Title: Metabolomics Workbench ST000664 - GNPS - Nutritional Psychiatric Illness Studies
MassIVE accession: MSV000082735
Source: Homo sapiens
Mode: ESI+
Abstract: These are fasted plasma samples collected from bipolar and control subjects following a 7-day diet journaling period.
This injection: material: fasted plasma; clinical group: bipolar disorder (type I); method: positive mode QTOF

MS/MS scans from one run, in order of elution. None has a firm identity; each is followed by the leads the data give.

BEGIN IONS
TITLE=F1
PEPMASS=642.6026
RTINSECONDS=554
341.3044 35 C21H41O3+
607.5628 100 C39H75O4+ loss of H2O + NH3
642.6022 13 C39H80NO5+ (precursor)
END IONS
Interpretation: Ion formula probably C39H80NO5+.

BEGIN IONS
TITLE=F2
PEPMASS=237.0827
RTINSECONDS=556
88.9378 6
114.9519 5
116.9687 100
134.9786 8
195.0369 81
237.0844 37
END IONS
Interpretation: Probably not a sample metabolite as such: calcium adduct ion, CaC8H21O3S+. (p = 0.93)

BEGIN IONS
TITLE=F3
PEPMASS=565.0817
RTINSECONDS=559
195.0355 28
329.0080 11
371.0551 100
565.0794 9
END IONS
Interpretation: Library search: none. Formula candidates: C27H22N2O8PS+, score 0.13.

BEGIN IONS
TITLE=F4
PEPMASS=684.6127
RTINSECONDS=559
341.3043 15 C21H41O3+
369.3514 4 C27H45+
370.3545 6
371.3591 5
383.3147 64 C23H43O4+
411.3469 9 C25H47O4+
551.5035 4 C35H67O4+
579.5346 6 C37H71O4+
607.5629 20 C39H75O4+ loss of C2H7NO2
667.5853 8 C41H79O6+ loss of NH3
680.6170 3
684.6125 100 C41H82NO6+ (precursor)
END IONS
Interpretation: Ion formula probably C41H82NO6+.

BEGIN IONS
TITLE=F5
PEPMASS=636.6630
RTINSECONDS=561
268.3006 22 C18H38N+
286.3089 4 C18H40NO+
368.3894 7 C24H50NO+
618.6518 28 C42H84NO+ loss of H2O
636.6629 100 C42H86NO2+ (precursor)
END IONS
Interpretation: Tentatively N-[(2S,3R)-3-hydroxyoctadecan-2-yl]tetracosanamide, CCCCCCCCCCCCCCCCCCCCCCCC(=O)NC(C)C(O)CCCCCCCCCCCCCCC or a related isomer (C42H85NO2, [M+H]+). (p = 0.53).
Possible structures for C42H85NO2 [M+H]+ (probability): N-[(2S,3R)-3-hydroxyoctadecan-2-yl]tetracosanamide, CCCCCCCCCCCCCCCCCCCCCCCC(=O)NC(C)C(O)CCCCCCCCCCCCCCC 0.53; N-(1-hydroxyoctadecan-2-yl)tetracosanamide, CCCCCCCCCCCCCCCCCCCCCCCC(=O)NC(CO)CCCCCCCCCCCCCCCC 0.05; something else 0.42

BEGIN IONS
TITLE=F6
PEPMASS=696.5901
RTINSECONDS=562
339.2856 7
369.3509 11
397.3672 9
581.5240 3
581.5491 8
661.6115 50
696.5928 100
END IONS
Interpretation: Composition C45H78NO4+; not identified further. A better scan would help confirm this.

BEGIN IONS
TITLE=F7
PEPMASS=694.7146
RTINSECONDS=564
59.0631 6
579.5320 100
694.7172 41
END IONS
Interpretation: Reads as inorganic or metal-containing ion. (p = 0.80)

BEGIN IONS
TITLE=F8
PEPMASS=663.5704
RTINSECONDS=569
277.2179 10 C18H29O2+
295.2250 23 C18H31O3+
340.3587 5
369.3503 100 C27H45+
495.2655 6
663.5669 61 C45H75O3+ (precursor)
END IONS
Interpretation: Likely formula C45H74O3 ([M+H]+, ion C45H75O3+). Likely class: Steroids and steroid derivatives. (p = 0.97).
Possible structures for C45H74O3 [M+H]+ (probability): CCCCCc1oc(CCCCCCC(=O)OC2CCC3(C)C(=CCC4C3CCC3(C)C(C(C)CCCC(C)C)CCC43)C2)c(C)c1C 0.14; something else 0.86

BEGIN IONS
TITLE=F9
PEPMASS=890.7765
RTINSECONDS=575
569.4539 6
571.4675 33
575.4972 16
577.5153 65 C37H69O4+
591.4981 92 C37H67O5+
593.4601 5
593.5068 15
595.4677 19
597.4815 10
603.5352 20 C39H71O4+
617.5118 100 C39H69O5+
619.4715 7
873.7500 44 C55H101O7+ loss of NH3
END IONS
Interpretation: Ion formula probably C55H104NO7+.

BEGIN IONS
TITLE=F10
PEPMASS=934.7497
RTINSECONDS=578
59.0640 3
337.2790 2
339.2885 3 C21H39O3+
599.4960 3
613.4766 4
615.5104 2 C43H67O2+
621.4949 2
623.5014 37 C41H67O4+
625.5204 14 C41H69O4+
647.4997 6 C43H67O4+
917.7011 6
917.7270 8 C59H97O7+ loss of NH3
934.7470 100 C59H100NO7+ (precursor)
END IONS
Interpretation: Likely formula C59H96O7 ([M+NH4]+, ion C59H100NO7+). Likely class: Glycerolipids. (p = 0.86)

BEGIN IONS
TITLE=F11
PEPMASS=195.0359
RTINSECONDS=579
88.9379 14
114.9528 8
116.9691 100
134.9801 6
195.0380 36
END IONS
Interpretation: Reads as inorganic or metal-containing ion. (p = 0.80)

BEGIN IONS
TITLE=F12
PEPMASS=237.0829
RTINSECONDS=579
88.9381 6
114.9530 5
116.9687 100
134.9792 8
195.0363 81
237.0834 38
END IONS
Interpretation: Probably not a sample metabolite as such: calcium adduct ion, CaC8H21O3S+. (p = 0.93)

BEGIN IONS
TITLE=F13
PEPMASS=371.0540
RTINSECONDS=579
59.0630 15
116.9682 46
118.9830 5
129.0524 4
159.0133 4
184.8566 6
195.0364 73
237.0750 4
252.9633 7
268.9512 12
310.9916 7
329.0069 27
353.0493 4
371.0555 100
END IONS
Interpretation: Reads as metal adduct ion. (p = 0.78)

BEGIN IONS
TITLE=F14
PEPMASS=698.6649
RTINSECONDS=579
341.3050 15 C21H41O3+
397.3670 17 C25H49O3+
663.6263 100 C43H83O4+ loss of H2O + NH3
698.6630 13 C43H88NO5+ (precursor)
END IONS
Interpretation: Ion formula probably C43H88NO5+.

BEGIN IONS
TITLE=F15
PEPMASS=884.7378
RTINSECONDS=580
184.0719 2
313.2723 3 C19H37O3+
549.4839 2 C35H65O4+
573.4854 21 C37H65O4+
575.5004 37 C37H67O4+
577.5230 3
587.4673 2 C37H63O5+
589.5013 1 C34H69O7+
597.4878 3 C39H65O4+
599.4995 2 C39H67O4+
867.7002 13
884.7303 100 C55H98NO7+ (precursor)
END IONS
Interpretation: Ion formula probably C55H98NO7+.

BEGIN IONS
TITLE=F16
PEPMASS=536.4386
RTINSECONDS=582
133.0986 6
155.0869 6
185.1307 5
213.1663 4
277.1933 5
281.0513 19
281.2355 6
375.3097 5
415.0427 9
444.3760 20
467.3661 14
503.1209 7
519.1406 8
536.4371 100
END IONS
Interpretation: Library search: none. No formula scored well. Small ions: 155.0869 C12H11+.

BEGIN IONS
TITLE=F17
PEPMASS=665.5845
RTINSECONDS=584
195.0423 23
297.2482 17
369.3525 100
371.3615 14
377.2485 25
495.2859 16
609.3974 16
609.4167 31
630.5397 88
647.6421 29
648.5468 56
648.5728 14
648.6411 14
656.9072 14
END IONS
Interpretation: A weak lead: CE 18:2;O, C45H76O3, [M+H]+.

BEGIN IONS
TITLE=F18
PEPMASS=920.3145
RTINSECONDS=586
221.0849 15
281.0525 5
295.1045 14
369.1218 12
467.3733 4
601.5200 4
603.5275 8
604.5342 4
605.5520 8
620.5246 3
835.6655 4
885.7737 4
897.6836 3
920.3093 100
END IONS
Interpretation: Reads as siloxane background ion. A better scan would help confirm this. (p = 0.93)

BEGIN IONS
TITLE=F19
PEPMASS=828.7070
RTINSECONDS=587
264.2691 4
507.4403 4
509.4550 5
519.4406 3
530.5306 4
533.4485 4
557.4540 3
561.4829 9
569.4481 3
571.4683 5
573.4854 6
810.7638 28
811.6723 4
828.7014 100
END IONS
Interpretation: Ion formula probably C52H94NO6+.

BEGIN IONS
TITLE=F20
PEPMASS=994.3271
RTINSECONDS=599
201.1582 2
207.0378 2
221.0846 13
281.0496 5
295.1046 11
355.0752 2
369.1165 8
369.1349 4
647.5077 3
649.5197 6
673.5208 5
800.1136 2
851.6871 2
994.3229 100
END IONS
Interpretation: Reads as siloxane background ion. A better scan would help confirm this. (p = 0.93)

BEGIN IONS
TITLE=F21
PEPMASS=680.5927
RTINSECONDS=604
295.2271 6 C18H31O3+
369.3528 100 C27H45+
551.3280 4
607.3923 6
663.4508 11
663.5722 15 C45H75O3+ loss of NH3
END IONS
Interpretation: Tentatively CCCc1oc(CCCCCCCCC(=O)OC2CCC3(C)C(=CCC4C3CCC3(C)C(C(C)CCCC(C)C)CCC43)C2)c(C)c1C or a related isomer (C45H74O3, [M+NH4]+). Likely class: Steroids and steroid derivatives. (p = 0.52)

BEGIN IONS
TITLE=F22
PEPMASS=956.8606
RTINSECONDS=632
59.0627 1
100.1128 7
602.5229 1
654.5805 1 C43H76NO3+
921.8437 1
939.8064 1
956.8595 100 C61H114NO6+ (precursor)
END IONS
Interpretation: Ion formula probably C61H114NO6+. A better scan would help confirm this. (p = 0.74)

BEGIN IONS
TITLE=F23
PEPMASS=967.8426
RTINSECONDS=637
59.0634 5
882.7586 19 C56H100NO6+ loss of C5H11N
905.7615 1
907.6826 1
967.8398 100 C61H111N2O6+ (precursor)
END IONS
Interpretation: Ion formula probably C61H111N2O6+. This ion alone may not settle the call. (p = 0.67)

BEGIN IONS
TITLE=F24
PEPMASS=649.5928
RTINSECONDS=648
149.1340 1 C11H17+
161.1347 2
243.2166 1
291.2346 1 C19H31O2+
299.2694 1
321.2777 1 C21H37O2+
355.3293 1
361.3080 12 C24H41O2+
367.3419 1
369.3507 16 C27H45+
373.3078 6 C25H41O2+
427.3602 1 C29H47O2+
455.3738 1
649.5921 100 C45H77O2+ (precursor)
END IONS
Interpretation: A weak lead: CE 18:2, C45H76O2, [M+H]+. (p = 0.55)

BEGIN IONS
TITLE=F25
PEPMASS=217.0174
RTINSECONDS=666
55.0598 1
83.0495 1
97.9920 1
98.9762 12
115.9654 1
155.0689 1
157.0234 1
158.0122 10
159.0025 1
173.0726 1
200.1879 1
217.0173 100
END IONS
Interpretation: Probably not a sample metabolite as such: iron adduct ion, FeC10H11NO+. (p = 0.55)

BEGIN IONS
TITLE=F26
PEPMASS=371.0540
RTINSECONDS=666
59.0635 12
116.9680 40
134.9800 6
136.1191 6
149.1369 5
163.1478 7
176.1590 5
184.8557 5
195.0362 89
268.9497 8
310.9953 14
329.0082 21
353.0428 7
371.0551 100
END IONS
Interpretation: Reads as metal adduct ion. A better scan would help confirm this. (p = 0.76)

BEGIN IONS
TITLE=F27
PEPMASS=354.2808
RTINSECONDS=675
59.0523 11
87.0459 5
101.0963 3 C6H13O+
103.0762 47 C5H11O2+
119.0688 3
163.1321 5 C8H19O3+
175.1331 29 C9H19O3+
232.9837 2
233.9874 2
251.9975 2
294.0151 4
319.2617 3
337.2588 3 C17H37O6+ loss of NH3
354.2850 100 C17H40NO6+ (precursor)
END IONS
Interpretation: Likely formula C17H36O6 ([M+NH4]+, ion C17H40NO6+). Likely class: Organooxygen compounds. (p = 0.83).
Possible structures for C17H36O6 [M+NH4]+ (probability): CCCCOCCOCCOCOCCOCCOCCCC 0.36; something else 0.64

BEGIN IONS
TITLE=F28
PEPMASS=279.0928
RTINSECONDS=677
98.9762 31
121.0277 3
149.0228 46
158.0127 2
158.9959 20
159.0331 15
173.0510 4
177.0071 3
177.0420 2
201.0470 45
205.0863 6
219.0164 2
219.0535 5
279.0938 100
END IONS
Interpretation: Composition C18H16OP+; not identified further.

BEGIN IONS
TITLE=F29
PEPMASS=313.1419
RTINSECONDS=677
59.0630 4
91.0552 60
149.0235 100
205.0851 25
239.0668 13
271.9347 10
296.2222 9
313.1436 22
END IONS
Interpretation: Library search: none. Formula candidates: C12H26O7P+, score 0.21. Small ions: 91.0552 C7H7+.
